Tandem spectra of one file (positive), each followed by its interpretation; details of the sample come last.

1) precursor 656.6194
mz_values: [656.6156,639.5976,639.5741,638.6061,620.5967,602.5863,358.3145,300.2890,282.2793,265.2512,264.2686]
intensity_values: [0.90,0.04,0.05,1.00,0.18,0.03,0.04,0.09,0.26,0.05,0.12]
annotation: ["C40H82NO5+ precursor",null,null,"C40H80NO4+ loss of H2O","C40H78NO3+ loss of 2 H2O",null,null,"C18H38NO2+","C18H36NO+","C18H33O+","C18H34N+"]
Assignment: A weak lead: Cer 40:0;O4, C40H81NO5, [M+H]+. (p = 0.54). Eluted at 758 s.

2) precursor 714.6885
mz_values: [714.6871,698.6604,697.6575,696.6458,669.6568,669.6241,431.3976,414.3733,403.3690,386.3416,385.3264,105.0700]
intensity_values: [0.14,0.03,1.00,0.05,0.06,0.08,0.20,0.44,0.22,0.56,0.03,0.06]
annotation: ["C46H88N3O2+ precursor",null,"C46H85N2O2+ loss of NH3",null,null,null,"C28H51N2O+","C28H48NO+","C26H47N2O+","C26H44NO+",null,"C8H9+"]
Assignment: C46H88N3O2+; most likely C46H84N2O2 as [M+NH4]+. No structure assigned. (p = 0.74). Eluted at 785 s.
Possible structures for C46H84N2O2 [M+NH4]+ (probability): CCCCCCCCCCCCCCCCCCCC(=O)NCc1cccc(CNC(=O)CCCCCCCCCCCCCCCCC)c1 (in silico): 0.16; something else: 0.84

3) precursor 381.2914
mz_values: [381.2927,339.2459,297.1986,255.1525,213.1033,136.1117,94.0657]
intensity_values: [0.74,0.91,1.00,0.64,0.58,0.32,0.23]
annotation: ["C25H37N2O+ precursor","C22H31N2O+ loss of C3H6","C19H25N2O+ loss of C6H12","C16H19N2O+","C13H13N2O+","C9H14N+","C6H8N+"]
Assignment: Tentatively 1,3-bis[2,6-di(propan-2-yl)phenyl]urea, CC(C)c1cccc(C(C)C)c1NC(=O)Nc1c(C(C)C)cccc1C(C)C or a related isomer (C25H36N2O, [M+H]+). Class: Benzene and substituted derivatives. (p = 0.52). Eluted at 785 s.
Possible structures for C25H36N2O [M+H]+ (probability): 1,3-bis[2,6-di(propan-2-yl)phenyl]urea, CC(C)c1cccc(C(C)C)c1NC(=O)Nc1c(C(C)C)cccc1C(C)C: 0.37; something else: 0.63

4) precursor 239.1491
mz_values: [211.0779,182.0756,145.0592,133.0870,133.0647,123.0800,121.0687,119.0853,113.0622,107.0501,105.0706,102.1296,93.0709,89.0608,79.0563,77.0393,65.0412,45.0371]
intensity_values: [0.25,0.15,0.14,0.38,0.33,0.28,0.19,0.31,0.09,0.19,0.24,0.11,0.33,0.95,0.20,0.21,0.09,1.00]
annotation: [null,null,null,"C6H13O3+",null,"C8H11O+",null,"C9H11+",null,"C7H7O+","C8H9+",null,"C7H9+","C4H9O2+",null,"C6H5+",null,null]
Assignment: Tentative composition C10H23O6+. This spectrum alone may not be enough to confirm it. (p = 0.57). Eluted at 791 s.
Possible structures for C10H22O6 [M+H]+ (probability): pentaethylene glycol, OCCOCCOCCOCCOCCO: 0.36; something else: 0.64

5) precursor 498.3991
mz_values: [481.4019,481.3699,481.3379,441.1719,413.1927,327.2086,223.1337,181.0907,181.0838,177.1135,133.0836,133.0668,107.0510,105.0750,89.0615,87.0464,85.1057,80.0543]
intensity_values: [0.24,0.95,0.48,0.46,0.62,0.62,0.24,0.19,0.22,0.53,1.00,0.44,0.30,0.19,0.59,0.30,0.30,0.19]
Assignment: Tentative composition C25H56NO8+. A better scan would help confirm this. Eluted at 770 s.

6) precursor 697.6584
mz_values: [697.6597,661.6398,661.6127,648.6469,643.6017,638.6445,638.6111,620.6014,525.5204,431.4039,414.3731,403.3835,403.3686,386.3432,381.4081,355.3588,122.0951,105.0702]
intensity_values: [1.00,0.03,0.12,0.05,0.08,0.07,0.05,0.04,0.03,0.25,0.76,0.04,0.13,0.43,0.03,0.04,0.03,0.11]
annotation: ["C46H85N2O2+ precursor",null,null,null,null,null,null,null,"C36H65N2+","C28H51N2O+","C28H48NO+",null,"C26H47N2O+","C26H44NO+",null,"C23H47O2+",null,"C8H9+"]
Assignment: C46H85N2O2+; most likely C46H84N2O2 as [M+H]+. No structure assigned. (p = 0.78). Eluted at 788 s.
Possible structures for C46H84N2O2 [M+H]+ (probability): CCCCCCCCCCCCCCCCCCCC(=O)NCc1cccc(CNC(=O)CCCCCCCCCCCCCCCCC)c1 (in silico): 0.16; something else: 0.84

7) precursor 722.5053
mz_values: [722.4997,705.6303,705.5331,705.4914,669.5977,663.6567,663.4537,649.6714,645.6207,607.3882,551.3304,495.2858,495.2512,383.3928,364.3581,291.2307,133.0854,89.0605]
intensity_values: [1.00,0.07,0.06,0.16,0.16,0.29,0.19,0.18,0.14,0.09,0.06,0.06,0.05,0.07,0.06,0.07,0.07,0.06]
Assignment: Fragments with one fitting formula: 89.0605 C4H9O2+. Often a marker: 89.0605 (polyethylene glycol unit); isomers are possible. No confident formula. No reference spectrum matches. Eluted at 767 s.

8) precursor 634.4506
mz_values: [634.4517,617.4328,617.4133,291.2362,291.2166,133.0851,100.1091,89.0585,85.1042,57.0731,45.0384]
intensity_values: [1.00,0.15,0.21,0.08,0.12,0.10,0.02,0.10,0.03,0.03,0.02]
annotation: ["C33H64NO10+ precursor","C33H61O10+ loss of NH3",null,null,"C15H31O5+","C6H13O3+",null,"C4H9O2+",null,null,null]
Assignment: Tentative composition C33H64NO10+. (p = 0.74). Eluted at 784 s.

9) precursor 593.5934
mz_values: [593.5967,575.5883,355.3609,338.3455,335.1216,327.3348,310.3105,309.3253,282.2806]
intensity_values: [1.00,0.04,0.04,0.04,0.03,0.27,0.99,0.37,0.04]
annotation: ["C38H77N2O2+ precursor",null,null,"C22H44NO+",null,null,"C20H40NO+","C20H41N2+",null]
Assignment: Tentative composition C38H77N2O2+. A better scan would help confirm this. (p = 0.78). Eluted at 768 s.
Possible structures for C38H76N2O2 [M+H]+ (probability): CCCCCCCCCCCCCCCCCC(=O)NCCNC(=O)CCCCCCCCCCCCCCCCC: 0.38; CC(C)CCCCCCCCCCCCCCC(=O)NCCNC(=O)CCCCCCCCCCCCCCC(C)C: 0.16; something else: 0.46

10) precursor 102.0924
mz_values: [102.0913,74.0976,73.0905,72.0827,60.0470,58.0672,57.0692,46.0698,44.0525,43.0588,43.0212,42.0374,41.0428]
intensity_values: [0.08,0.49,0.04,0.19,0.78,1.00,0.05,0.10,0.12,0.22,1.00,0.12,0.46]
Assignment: Neutral losses: CO to 74.0976, CH2O to 72.0827. Fragments with one fitting formula: 74.0976 C4H12N+. No confident formula. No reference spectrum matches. Eluted at 796 s.

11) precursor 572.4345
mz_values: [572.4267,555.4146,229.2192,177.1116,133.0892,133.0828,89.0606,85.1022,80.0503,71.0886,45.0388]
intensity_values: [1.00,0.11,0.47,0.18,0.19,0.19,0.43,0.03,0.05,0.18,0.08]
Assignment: Fragments with one fitting formula: 89.0606 C4H9O2+, 85.1022 C6H13+, 80.0503 C5H6N+. Often a marker: 89.0606 (polyethylene glycol unit); isomers are possible. No confident formula. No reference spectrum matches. Eluted at 775 s.

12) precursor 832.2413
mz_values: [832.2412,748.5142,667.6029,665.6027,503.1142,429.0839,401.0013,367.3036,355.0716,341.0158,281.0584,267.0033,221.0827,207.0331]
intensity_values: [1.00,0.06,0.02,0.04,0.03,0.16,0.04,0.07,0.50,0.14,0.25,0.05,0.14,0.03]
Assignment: Likely siloxane background ion. A better scan would help confirm this. (p = 0.93). Eluted at 794 s.

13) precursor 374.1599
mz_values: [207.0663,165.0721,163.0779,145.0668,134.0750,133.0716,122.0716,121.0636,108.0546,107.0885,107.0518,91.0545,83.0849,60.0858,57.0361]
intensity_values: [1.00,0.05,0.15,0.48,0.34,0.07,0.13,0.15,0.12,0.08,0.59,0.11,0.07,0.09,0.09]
annotation: ["C11H11O4+",null,null,"C10H9O+",null,null,null,null,null,null,null,"C7H7+","C6H11+",null,null]
Assignment: Tentative composition C20H24NO6+. (p = 0.80). Eluted at 785 s.

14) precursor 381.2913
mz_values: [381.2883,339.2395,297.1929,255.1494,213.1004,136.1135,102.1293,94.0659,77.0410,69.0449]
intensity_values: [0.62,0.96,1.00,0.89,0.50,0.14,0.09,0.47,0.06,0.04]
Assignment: Fragments with one fitting formula: 136.1135 C9H14N+, 102.1293 C6H16N+, 94.0659 C6H8N+. No confident formula. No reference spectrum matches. Eluted at 762 s.

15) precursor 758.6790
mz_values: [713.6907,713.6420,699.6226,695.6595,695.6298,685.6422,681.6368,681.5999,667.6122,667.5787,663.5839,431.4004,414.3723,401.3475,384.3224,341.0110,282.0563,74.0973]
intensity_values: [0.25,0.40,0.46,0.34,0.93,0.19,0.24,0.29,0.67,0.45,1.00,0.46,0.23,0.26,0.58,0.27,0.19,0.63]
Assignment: Neutral losses: C3H9NO2 to 667.6122. Fragments with one fitting formula: 74.0973 C4H12N+. No confident formula. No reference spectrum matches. Eluted at 794 s.

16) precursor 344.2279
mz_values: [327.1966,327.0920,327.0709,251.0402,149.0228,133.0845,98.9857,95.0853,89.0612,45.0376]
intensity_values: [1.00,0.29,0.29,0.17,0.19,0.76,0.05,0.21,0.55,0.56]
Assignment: Tentative composition C14H34NO8+. Eluted at 762 s.

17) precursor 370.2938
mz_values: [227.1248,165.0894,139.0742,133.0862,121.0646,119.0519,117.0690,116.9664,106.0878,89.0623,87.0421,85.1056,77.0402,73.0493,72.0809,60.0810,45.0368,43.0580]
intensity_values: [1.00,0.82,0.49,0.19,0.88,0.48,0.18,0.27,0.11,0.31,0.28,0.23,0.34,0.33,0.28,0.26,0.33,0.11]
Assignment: Tentative composition C21H40NO4+. Eluted at 776 s.

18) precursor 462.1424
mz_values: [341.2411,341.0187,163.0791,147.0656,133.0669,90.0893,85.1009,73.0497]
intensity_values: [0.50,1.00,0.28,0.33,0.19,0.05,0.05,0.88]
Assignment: Likely siloxane background ion. (p = 0.95). Eluted at 769 s.

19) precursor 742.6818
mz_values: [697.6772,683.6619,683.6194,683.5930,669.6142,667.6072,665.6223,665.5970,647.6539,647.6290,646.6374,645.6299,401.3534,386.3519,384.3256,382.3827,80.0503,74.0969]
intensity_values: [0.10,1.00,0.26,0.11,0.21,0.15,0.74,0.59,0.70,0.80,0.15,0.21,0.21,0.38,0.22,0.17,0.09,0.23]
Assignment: Fragments with one fitting formula: 80.0503 C5H6N+, 74.0969 C4H12N+. No confident formula. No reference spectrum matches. Eluted at 755 s.

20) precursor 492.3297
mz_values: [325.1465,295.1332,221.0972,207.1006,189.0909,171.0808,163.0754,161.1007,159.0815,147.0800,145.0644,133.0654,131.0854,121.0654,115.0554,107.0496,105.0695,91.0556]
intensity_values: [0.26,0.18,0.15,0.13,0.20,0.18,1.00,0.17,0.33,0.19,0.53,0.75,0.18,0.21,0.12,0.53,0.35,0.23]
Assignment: Fragments with one fitting formula: 115.0554 C9H7+. No confident formula. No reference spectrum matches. Eluted at 784 s.

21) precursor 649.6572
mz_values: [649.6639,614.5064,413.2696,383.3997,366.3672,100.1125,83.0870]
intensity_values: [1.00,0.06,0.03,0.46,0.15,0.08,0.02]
annotation: ["C42H85N2O2+ precursor",null,null,"C24H51N2O+",null,"C6H14N+",null]
Assignment: Tentatively N-[6-(octadecanoylamino)hexyl]octadecanamide, CCCCCCCCCCCCCCCCCC(=O)NCCCCCCNC(=O)CCCCCCCCCCCCCCCCC or a related isomer (C42H84N2O2, [M+H]+). Class: Fatty Acyls. (p = 0.52). Eluted at 797 s.
Possible structures for C42H84N2O2 [M+H]+ (probability): N-[6-(octadecanoylamino)hexyl]octadecanamide, CCCCCCCCCCCCCCCCCC(=O)NCCCCCCNC(=O)CCCCCCCCCCCCCCCCC: 0.36; something else: 0.64

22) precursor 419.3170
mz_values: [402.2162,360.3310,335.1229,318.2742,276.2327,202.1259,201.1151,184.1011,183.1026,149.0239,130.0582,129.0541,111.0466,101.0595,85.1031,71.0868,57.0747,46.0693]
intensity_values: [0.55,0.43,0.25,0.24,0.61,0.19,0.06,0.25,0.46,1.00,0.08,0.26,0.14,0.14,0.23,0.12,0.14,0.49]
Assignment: Tentative composition C26H43O4+. A better scan would help confirm this. Eluted at 769 s.

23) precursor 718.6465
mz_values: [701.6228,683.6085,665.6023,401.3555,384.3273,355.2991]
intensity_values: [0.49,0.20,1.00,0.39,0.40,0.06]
annotation: ["C44H81N2O4+ loss of NH3","C44H79N2O3+ loss of H2O + NH3","C44H77N2O2+ loss of 2 H2O + NH3","C26H45N2O+","C26H42NO+",null]
Assignment: C44H84N3O4+; most likely C44H80N2O4 as [M+NH4]+. No structure assigned. (p = 0.72). Eluted at 785 s.
Possible structures for C44H80N2O4 [M+NH4]+ (probability): CCCCCCC(O)CCCCCCCCCCC(=O)NCc1cccc(CNC(=O)CCCCCCCCCCC(O)CCCCCC)c1: 0.30; CCCCCCC(O)CCCCCCCCCCC(=O)NCc1ccc(CNC(=O)CCCCCCCCCCC(O)CCCCCC)cc1: 0.08; something else: 0.62

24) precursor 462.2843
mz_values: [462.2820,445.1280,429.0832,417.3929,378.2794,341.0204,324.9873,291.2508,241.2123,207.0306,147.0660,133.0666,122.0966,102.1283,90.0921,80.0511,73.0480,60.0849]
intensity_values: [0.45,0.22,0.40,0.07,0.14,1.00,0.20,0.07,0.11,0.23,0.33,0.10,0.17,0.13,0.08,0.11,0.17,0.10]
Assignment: Fragments with one fitting formula: 102.1283 C6H16N+, 90.0921 C4H12NO+, 80.0511 C5H6N+. No confident formula. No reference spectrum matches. Eluted at 787 s.

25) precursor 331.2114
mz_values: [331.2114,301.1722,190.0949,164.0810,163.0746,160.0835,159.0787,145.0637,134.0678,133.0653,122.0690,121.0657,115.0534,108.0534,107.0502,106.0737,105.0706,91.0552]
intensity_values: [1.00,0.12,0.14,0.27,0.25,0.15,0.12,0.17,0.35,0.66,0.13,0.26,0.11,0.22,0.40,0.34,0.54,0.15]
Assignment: Fragments with one fitting formula: 105.0706 C8H9+, 91.0552 C7H7+. Often a marker: 91.0552 (benzyl or tropylium); isomers are possible. No confident formula. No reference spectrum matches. Eluted at 793 s.

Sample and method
Source given for the study: unidentified soil organisms
Mass spectrometer: TripleTOF 5600
Material: soil
Method: positive mode, TripleTOF 5600
Project: Nitrogen deposition soil samples
MassIVE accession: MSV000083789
